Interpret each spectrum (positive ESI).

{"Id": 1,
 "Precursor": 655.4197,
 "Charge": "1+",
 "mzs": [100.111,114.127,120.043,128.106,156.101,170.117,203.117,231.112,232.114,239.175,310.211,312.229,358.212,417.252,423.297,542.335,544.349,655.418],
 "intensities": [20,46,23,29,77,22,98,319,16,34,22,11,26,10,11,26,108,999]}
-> Small ions: 170.117 C9H16NO2+, 156.101 C8H14NO2+, 114.127 C7H16N+, 100.111 C6H14N+. Elutes at 454 s.

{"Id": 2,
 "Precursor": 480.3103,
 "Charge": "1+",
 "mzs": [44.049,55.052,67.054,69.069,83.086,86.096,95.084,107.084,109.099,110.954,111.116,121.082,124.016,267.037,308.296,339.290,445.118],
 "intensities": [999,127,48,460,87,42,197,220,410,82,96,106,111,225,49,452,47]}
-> A weak lead: LPE 18:1, C23H46NO7P, [M+H]+. Elutes at 440 s.
Annotated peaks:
44.049 C2H6N+
67.054 C5H7+
69.069 C5H9+
83.086 C6H11+
86.096 C5H12N+
109.099 C8H13+
111.116 C8H15+

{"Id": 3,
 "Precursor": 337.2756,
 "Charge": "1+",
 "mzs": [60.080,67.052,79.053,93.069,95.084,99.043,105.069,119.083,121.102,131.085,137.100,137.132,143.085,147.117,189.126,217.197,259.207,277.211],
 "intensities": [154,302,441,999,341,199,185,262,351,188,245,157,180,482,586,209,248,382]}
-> Composition C21H37O3+; not identified further. Elutes at 446 s.

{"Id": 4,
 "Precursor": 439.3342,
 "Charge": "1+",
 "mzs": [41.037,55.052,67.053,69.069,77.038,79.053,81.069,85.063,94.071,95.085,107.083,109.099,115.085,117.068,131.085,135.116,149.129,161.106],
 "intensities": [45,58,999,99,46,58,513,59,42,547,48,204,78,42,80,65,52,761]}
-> Tentative composition C28H43N2O2+. Elutes at 434 s.
Annotated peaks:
67.053 C5H7+
69.069 C5H9+
77.038 C6H5+
81.069 C6H9+
95.085 C7H11+
109.099 C8H13+
115.085 C5H11N2O+
131.085 C10H11+
135.116 C10H15+
161.106 C10H13N2+

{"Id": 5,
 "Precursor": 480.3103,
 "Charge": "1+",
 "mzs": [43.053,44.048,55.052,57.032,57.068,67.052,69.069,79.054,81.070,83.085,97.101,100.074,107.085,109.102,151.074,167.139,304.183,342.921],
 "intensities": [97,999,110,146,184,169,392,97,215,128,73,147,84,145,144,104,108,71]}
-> A weak lead: LPE 18:1, C23H46NO7P, [M+H]+. Elutes at 438 s.
Annotated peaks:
43.053 C3H7+
44.048 C2H6N+
69.069 C5H9+
79.054 C6H7+
81.070 C6H9+
83.085 C6H11+
97.101 C7H13+
100.074 C5H10NO+
107.085 C8H11+
151.074 C9H11O2+

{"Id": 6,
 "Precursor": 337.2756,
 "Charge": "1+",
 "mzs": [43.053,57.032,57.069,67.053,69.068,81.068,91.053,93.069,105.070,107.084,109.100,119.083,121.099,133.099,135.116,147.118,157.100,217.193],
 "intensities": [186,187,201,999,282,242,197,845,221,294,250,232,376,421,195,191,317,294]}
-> Composition C21H37O3+; not identified further. Elutes at 443 s.
Annotated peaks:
43.053 C3H7+
57.069 C4H9+
69.068 C5H9+
91.053 C7H7+
93.069 C7H9+
105.070 C8H9+
109.100 C8H13+
133.099 C10H13+
135.116 C10H15+
157.100 C12H13+
217.193 C16H25+

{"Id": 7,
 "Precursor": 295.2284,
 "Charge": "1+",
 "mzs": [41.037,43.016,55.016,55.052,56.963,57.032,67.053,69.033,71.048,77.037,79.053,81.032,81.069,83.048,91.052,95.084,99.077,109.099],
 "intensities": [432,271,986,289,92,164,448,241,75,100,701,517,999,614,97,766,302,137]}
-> Composition C18H31O3+; not identified further. Class: Fatty Acyls. Elutes at 449 s.
Annotated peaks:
67.053 C5H7+
69.033 C4H5O+
71.048 C4H7O+
77.037 C6H5+
79.053 C6H7+
81.032 C5H5O+
81.069 C6H9+
83.048 C5H7O+
95.084 C7H11+

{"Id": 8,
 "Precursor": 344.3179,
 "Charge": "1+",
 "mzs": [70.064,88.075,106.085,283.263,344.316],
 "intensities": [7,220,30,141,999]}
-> Candidate ion formulas, none certain: C20H42NO3+ (83% of fragment height). The first would be C20H41NO3 as [M+H]+. Under C20H42NO3+: peaks explained: 283.263 C18H35O2+, 106.085 C4H12NO2+, 88.075 C4H10NO+. Elutes at 449 s.

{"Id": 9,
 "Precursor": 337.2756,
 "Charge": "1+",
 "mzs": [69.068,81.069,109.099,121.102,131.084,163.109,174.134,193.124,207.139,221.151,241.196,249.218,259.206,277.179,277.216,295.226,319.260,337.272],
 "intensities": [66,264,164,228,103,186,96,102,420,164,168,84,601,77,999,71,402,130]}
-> Tentative composition C21H37O3+. Elutes at 445 s.
Annotated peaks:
81.069 C6H9+
131.084 C10H11+
221.151 C14H21O2+
249.218 C17H29O+ loss of C4H8O2
277.216 C18H29O2+ loss of C3H8O
295.226 C18H31O3+ loss of C3H6
319.260 C21H35O2+ loss of H2O
337.272 precursor

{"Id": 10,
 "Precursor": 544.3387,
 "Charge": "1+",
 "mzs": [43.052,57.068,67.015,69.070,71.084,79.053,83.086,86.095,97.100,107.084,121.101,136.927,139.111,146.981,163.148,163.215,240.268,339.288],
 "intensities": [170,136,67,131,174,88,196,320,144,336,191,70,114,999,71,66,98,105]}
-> Ion C26H52NNaO7P+, likely [M+Na]+ of C26H52NO7P; structure open. Class: Glycerophospholipids. This scan alone may not settle the call. Elutes at 430 s.
Annotated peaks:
67.015 C2H4NaO+
69.070 C5H9+
71.084 C5H11+
79.053 C6H7+
83.086 C6H11+
86.095 C5H12N+
97.100 C7H13+
107.084 C8H11+
121.101 C9H13+
139.111 C9H15O+
146.981 C2H5NaO4P+
240.268 C16H34N+
339.288 C21H39O3+

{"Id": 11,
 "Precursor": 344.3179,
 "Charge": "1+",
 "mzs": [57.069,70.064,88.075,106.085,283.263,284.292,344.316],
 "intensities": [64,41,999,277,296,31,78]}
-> [M+H]+ of C20H41NO3; a weak lead is N,N-bis(2-hydroxyethyl)hexadecanamide, CCCCCCCCCCCCCCCC(=O)N(CCO)CCO or something close to it. Class: Fatty Acyls. Elutes at 447 s.
Annotated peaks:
57.069 C4H9+
70.064 C4H8N+
88.075 C4H10NO+
106.085 C4H12NO2+
344.316 precursor
Candidates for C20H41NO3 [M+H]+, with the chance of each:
0.65 N,N-bis(2-hydroxyethyl)hexadecanamide, CCCCCCCCCCCCCCCC(=O)N(CCO)CCO
0.04 2-(2-hydroxyethylamino)ethyl hexadecanoate, CCCCCCCCCCCCCCCC(=O)OCCNCCO (in silico)
0.31 something else

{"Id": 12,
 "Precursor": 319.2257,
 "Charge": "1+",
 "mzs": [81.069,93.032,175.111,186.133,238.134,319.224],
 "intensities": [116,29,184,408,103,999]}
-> Small ions: 81.069 C6H9+. Elutes at 442 s.

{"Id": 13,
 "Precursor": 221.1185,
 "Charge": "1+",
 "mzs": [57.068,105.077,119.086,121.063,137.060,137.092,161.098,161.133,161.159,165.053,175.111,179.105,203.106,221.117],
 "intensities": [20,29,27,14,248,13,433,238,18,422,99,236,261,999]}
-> Ion C13H17O3+, likely [M+H]+ of C13H16O3; structure open. Elutes at 454 s.
Annotated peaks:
137.060 C8H9O2+ loss of C5H8O
165.053 C9H9O3+ loss of C4H8
175.111 C12H15O+ loss of CH2O2
179.105 C11H15O2+ loss of C2H2O
203.106 C13H15O2+ loss of H2O
221.117 precursor
Candidates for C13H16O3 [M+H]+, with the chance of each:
0.29 CC(=O)C=CC12OC1(C)C=CC(=O)C2(C)C
0.05 7-tert-butyl-1-oxaspiro[4.5]deca-6,9-diene-2,8-dione, CC(C)(C)C1=CC2(C=CC1=O)CCC(=O)O2
0.66 something else

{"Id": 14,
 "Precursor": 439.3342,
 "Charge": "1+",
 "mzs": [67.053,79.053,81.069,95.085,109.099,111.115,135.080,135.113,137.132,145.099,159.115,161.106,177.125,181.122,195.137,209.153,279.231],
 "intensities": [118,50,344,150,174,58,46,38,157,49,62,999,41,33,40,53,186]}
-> Tentative composition C28H43N2O2+. Elutes at 434 s.
Annotated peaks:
79.053 C6H7+
81.069 C6H9+
95.085 C7H11+
111.115 C8H15+
135.080 C9H11O+
137.132 C10H17+
145.099 C11H13+
159.115 C12H15+
161.106 C10H13N2+
209.153 C13H21O2+
279.231 C18H31O2+

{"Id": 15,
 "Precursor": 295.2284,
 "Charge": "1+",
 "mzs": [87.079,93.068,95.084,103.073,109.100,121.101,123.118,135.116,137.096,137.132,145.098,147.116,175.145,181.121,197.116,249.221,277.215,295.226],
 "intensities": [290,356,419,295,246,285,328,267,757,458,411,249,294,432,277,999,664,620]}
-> Composition C18H31O3+; not identified further. Elutes at 448 s.
Annotated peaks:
87.079 C5H11O+
93.068 C7H9+
95.084 C7H11+
109.100 C8H13+
121.101 C9H13+
135.116 C10H15+
137.096 C9H13O+
137.132 C10H17+
147.116 C11H15+
181.121 C11H17O2+
197.116 C11H17O3+ loss of C7H14
277.215 C18H29O2+ loss of H2O
295.226 precursor

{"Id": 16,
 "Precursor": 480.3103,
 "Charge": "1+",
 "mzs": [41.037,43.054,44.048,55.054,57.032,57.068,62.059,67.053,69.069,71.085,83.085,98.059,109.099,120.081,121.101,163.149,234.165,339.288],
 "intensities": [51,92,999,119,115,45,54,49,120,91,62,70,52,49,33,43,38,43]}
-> A weak lead: LPE 18:1, C23H46NO7P, [M+H]+. Elutes at 436 s.
Annotated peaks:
43.054 C3H7+
44.048 C2H6N+
55.054 C4H7+
62.059 C2H8NO+
67.053 C5H7+
69.069 C5H9+
71.085 C5H11+
83.085 C6H11+
98.059 C5H8NO+
120.081 C8H10N+
339.288 C21H39O3+

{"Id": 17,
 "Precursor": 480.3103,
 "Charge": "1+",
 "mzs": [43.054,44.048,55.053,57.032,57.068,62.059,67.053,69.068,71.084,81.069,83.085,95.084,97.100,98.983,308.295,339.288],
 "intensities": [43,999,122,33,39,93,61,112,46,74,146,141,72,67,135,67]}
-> A weak lead: LPE 18:1, C23H46NO7P, [M+H]+. Elutes at 434 s.
Annotated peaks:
43.054 C3H7+
44.048 C2H6N+
55.053 C4H7+
62.059 C2H8NO+
71.084 C5H11+
81.069 C6H9+
83.085 C6H11+
95.084 C7H11+
97.100 C7H13+
98.983 H4O4P+
339.288 C21H39O3+

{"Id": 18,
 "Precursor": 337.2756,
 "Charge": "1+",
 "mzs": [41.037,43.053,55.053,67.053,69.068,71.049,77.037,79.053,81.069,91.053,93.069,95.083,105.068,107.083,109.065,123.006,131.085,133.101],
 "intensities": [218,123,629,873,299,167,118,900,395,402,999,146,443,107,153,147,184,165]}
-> Ion C21H37O3+, likely [M+H]+ of C21H36O3; structure open. Elutes at 443 s.
Annotated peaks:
67.053 C5H7+
71.049 C4H7O+
77.037 C6H5+
79.053 C6H7+
81.069 C6H9+
93.069 C7H9+
105.068 C8H9+
109.065 C7H9O+
131.085 C10H11+
133.101 C10H13+

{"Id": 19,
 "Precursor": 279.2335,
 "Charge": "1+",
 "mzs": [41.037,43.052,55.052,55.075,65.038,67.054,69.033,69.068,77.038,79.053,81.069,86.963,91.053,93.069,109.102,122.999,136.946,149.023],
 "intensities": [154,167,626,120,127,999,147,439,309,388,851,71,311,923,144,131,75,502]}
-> Ion C18H31O2+, likely [M+H]+ of C18H30O2; structure open. Elutes at 441 s.
Annotated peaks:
65.038 C5H5+
67.054 C5H7+
69.033 C4H5O+
77.038 C6H5+
79.053 C6H7+
81.069 C6H9+
91.053 C7H7+
93.069 C7H9+

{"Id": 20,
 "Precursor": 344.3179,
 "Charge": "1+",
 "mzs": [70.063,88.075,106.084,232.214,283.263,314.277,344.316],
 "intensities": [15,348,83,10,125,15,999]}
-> [M+H]+ of C20H41NO3; a weak lead is N,N-bis(2-hydroxyethyl)hexadecanamide, CCCCCCCCCCCCCCCC(=O)N(CCO)CCO or something close to it. Class: Fatty Acyls. This scan alone may not settle the call. Elutes at 447 s.
Annotated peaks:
88.075 C4H10NO+
344.316 precursor
Candidates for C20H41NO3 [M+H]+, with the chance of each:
0.55 N,N-bis(2-hydroxyethyl)hexadecanamide, CCCCCCCCCCCCCCCC(=O)N(CCO)CCO
0.45 something else

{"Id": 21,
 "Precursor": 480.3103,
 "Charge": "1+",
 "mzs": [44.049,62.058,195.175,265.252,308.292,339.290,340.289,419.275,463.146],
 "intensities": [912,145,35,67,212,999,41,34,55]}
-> Tentative composition C23H47NO7P+. This scan alone may not settle the call. Elutes at 438 s.

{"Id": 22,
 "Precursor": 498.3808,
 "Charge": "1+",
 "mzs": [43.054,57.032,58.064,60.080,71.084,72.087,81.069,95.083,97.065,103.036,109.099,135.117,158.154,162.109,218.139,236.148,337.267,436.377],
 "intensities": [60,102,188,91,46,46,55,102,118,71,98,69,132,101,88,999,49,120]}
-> Ion C28H52NO6+, likely [M+H]+ of C28H51NO6; structure open. Elutes at 442 s.
Annotated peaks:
43.054 C3H7+
57.032 C3H5O+
58.064 C3H8N+
60.080 C3H10N+
71.084 C5H11+
81.069 C6H9+
97.065 C6H9O+
236.148 C10H22NO5+
436.377 C27H50NO3+ loss of CH2O3

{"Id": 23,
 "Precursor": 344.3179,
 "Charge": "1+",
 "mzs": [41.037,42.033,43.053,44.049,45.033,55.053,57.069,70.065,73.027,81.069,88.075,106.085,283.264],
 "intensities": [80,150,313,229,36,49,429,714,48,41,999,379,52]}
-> [M+H]+ of C20H41NO3; a weak lead is N,N-bis(2-hydroxyethyl)hexadecanamide, CCCCCCCCCCCCCCCC(=O)N(CCO)CCO or something close to it. Elutes at 447 s.
Annotated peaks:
42.033 C2H4N+
43.053 C3H7+
44.049 C2H6N+
55.053 C4H7+
57.069 C4H9+
70.065 C4H8N+
81.069 C6H9+
88.075 C4H10NO+
106.085 C4H12NO2+
Candidates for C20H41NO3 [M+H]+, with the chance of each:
0.61 N,N-bis(2-hydroxyethyl)hexadecanamide, CCCCCCCCCCCCCCCC(=O)N(CCO)CCO
0.39 something else

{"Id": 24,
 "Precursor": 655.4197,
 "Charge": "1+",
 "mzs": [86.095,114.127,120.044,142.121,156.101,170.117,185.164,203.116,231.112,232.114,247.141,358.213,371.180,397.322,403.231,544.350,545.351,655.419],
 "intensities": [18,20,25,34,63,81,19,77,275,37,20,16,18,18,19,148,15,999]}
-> Small ions: 170.117 C9H16NO2+, 156.101 C8H14NO2+, 114.127 C7H16N+, 86.095 C5H12N+. Elutes at 453 s.

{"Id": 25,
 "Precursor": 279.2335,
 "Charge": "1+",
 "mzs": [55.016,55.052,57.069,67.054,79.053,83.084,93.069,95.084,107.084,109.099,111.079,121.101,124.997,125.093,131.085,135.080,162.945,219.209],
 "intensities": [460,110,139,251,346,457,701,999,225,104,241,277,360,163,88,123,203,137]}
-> Composition C18H31O2+; not identified further. Much of the strong signal is not assigned to this ion. Elutes at 441 s.

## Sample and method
Sample origin: Aspergillus christenseniae
MS platform: 6545 Q-TOF LC/MS
Study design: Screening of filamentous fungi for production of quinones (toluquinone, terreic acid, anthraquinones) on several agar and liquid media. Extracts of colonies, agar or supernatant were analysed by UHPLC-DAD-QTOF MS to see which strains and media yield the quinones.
Setting: agar plate screening
Medium: malt extract autolysate agar (Oxoid)
Strain: IBT 22043
Data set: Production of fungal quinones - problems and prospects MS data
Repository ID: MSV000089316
